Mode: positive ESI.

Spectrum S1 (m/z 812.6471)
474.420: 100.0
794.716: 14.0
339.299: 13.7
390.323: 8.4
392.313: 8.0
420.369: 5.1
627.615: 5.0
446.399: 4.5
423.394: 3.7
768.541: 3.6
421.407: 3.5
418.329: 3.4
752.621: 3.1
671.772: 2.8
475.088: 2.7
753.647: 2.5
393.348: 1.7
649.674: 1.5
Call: C47H91NO7P+; most likely C47H90NO7P as [M+H]+. No structure assigned. Likely class: Glycerophospholipids. A better scan would help confirm this. Retention 3924 s.

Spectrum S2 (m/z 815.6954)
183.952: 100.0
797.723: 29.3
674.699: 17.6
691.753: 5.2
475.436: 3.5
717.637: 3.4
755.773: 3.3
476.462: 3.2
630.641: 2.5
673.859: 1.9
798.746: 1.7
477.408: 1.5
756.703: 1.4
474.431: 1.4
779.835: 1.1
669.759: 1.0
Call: Composition C47H96N2O6P+; not identified further. A better scan would help confirm this. Some main peaks are unassigned, so the spectrum may be mixed. Retention 3926 s.

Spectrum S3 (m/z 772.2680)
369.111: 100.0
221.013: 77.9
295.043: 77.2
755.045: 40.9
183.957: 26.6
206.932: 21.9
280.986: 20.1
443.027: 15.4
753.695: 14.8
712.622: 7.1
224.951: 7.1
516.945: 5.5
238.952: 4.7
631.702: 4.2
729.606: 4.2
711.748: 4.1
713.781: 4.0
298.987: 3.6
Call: Likely siloxane background ion. A better scan would help confirm this. Retention 3928 s.

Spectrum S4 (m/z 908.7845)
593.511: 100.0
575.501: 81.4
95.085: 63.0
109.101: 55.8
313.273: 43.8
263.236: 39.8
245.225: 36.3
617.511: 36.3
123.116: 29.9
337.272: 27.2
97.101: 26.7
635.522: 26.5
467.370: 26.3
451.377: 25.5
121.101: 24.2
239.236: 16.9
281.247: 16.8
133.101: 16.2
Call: Fragments: 593.511 C37H69O5+, 575.501 C37H67O4+, 109.101 C8H13+, 95.085 C7H11+. Best ion formula, uncertain: C55H106NO8+. Retention 3929 s.

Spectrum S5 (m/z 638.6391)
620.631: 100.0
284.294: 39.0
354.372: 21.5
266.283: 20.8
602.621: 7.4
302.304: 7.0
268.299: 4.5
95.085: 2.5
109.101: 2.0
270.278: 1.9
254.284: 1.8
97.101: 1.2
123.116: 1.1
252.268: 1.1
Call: Mass differences fit H2O to 620.631. Fragment formulas: 620.631 C41H82NO2+, 354.372 C23H48NO+, 284.294 C18H38NO+, 266.283 C18H36N+. Probably Cer 41:0;O2, C41H83NO3, as [M+H]+. Retention 3930 s.

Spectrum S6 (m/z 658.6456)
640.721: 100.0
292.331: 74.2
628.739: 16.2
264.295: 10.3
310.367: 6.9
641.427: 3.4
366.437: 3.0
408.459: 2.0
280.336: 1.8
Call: Best ion formula, uncertain: C44H84NO2+. Some main peaks are unassigned, so the spectrum may be mixed. Retention 3932 s.

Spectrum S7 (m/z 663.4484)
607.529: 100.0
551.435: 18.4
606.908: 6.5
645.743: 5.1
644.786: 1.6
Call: Composition C42H64O4P+; not identified further. A better scan would help confirm this. Some main peaks are unassigned, so the spectrum may be mixed. Retention 3934 s.

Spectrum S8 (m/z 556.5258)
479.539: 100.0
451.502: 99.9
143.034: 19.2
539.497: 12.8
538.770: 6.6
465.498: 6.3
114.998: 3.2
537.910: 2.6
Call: Best ion formula, uncertain: C34H70NO4+. Retention 3935 s.

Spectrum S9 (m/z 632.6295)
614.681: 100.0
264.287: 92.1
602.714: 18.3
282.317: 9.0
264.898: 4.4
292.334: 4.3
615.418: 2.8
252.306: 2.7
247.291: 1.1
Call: Composition C42H82NO2+; not identified further. A better scan would help confirm this. Some main peaks are unassigned, so the spectrum may be mixed. Retention 3937 s.

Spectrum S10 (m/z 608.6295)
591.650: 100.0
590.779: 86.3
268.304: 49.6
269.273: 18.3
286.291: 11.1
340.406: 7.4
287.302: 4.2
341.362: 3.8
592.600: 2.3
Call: Likely inorganic or metal-containing ion. A better scan would help confirm this. Retention 3939 s.

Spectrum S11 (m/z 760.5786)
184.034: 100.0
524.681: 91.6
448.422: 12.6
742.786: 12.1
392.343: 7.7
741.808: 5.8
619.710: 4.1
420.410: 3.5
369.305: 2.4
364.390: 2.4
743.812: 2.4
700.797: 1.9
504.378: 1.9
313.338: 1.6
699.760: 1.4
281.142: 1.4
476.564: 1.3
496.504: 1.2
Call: Composition C42H83NO8P+; not identified further. A better scan would help confirm this. Retention 3941 s.

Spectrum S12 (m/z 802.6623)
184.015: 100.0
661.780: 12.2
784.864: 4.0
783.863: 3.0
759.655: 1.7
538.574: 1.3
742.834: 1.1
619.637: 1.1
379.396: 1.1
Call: Best ion formula, uncertain: C46H93NO7P+. A better scan would help confirm this. Retention 3943 s.

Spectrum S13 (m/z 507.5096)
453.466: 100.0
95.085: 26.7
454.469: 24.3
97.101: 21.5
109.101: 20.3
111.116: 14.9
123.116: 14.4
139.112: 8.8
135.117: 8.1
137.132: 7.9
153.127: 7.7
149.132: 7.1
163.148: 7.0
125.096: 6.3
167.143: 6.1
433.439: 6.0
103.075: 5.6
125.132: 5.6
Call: Fragment formulas: 453.466 C30H61O2+, 95.085 C7H11+. Best ion formula, uncertain: C34H67O2+. Retention 3950 s.

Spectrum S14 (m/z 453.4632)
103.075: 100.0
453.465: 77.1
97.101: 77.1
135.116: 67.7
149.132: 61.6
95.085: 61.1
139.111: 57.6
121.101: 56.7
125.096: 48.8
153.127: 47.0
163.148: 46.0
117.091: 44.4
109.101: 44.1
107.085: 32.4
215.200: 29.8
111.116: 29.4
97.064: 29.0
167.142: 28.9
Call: Fragments: 135.116 C10H15+, 103.075 C5H11O2+, 97.101 C7H13+. Best ion formula, uncertain: C30H61O2+. Retention 3951 s.

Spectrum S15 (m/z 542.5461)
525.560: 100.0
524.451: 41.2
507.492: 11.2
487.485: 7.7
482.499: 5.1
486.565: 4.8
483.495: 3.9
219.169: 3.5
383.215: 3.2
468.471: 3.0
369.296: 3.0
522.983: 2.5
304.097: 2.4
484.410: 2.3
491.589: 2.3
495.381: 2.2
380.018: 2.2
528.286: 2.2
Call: Best ion formula, uncertain: C34H72NO3+. A better scan would help confirm this. Some main peaks are unassigned, so the spectrum may be mixed. Retention 3952 s.

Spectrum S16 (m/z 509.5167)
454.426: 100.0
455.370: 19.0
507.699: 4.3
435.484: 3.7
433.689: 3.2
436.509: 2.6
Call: Best ion formula, uncertain: C34H67O2+. The selected precursor is its M+2 isotope peak. Retention 3956 s.

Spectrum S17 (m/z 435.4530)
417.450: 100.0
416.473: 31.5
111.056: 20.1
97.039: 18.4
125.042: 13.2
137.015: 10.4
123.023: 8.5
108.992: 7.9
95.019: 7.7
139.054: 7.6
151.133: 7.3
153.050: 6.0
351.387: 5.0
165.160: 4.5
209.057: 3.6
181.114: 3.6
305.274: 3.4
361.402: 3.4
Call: Composition C30H59O+; not identified further. A better scan would help confirm this. Some main peaks are unassigned, so the spectrum may be mixed. Retention 3958 s.

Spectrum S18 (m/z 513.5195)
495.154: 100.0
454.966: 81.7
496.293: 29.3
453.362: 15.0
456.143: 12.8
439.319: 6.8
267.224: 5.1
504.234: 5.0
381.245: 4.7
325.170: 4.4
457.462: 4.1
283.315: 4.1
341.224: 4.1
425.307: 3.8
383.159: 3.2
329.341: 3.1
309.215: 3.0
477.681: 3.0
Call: Likely inorganic or metal-containing ion. A better scan would help confirm this. Retention 3962 s.

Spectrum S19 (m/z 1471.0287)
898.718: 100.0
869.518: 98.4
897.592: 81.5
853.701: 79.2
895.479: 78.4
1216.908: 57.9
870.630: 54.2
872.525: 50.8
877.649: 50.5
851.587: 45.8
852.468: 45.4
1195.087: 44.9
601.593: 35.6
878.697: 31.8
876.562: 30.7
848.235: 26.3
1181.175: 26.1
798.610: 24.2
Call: Best ion formula, uncertain: C81H150NO17P2+. Some main peaks are unassigned, so the spectrum may be mixed. Retention 3968 s.

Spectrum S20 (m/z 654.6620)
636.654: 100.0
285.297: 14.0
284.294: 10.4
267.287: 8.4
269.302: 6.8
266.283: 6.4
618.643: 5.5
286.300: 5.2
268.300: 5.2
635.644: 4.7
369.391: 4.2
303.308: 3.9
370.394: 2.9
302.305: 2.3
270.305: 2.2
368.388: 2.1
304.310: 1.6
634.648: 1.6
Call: Mass differences fit H2O to 636.654. Best ion formula, uncertain: C42H86NO3+. The selected precursor is its M+2 isotope peak. Retention 3973 s.

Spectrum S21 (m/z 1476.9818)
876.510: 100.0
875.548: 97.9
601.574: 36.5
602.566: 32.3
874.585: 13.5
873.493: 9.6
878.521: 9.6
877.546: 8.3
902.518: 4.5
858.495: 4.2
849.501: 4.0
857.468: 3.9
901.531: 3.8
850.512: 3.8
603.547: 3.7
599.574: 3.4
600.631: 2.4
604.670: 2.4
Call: Best ion formula, uncertain: C81H146NaO17P2+. The selected precursor is its M+1 isotope peak. Retention 3975 s.

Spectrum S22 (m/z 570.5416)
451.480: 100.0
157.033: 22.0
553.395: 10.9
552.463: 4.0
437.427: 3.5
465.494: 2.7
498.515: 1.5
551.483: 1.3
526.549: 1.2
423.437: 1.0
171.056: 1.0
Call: Composition C35H72NO4+; not identified further. A better scan would help confirm this. Some main peaks are unassigned, so the spectrum may be mixed. Retention 3978 s.

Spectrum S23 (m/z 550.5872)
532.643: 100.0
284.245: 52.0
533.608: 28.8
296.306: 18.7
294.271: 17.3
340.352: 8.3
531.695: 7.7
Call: Composition C37H76NO+; not identified further. A better scan would help confirm this. Retention 3980 s.

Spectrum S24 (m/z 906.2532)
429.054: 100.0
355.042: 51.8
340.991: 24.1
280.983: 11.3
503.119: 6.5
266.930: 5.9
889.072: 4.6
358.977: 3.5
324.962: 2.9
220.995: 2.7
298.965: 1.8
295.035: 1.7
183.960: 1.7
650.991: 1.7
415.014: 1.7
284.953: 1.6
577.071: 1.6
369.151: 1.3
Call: Likely siloxane background ion. A better scan would help confirm this. Retention 3986 s.

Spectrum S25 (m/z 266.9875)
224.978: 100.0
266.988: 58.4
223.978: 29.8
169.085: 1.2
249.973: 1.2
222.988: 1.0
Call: Likely inorganic or metal-containing ion. Retention 3990 s.

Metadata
Organism: Homo sapiens
Acquired on: LTQ Orbitrap Velos
Study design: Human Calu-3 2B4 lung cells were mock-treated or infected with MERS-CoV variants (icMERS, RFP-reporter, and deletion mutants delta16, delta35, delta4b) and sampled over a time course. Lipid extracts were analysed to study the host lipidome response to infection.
Method: lipidomics, positive mode
Material: Calu-3 2B4 cells
Treatment: icMERS-CoV infection
Time: 18 hours
Title: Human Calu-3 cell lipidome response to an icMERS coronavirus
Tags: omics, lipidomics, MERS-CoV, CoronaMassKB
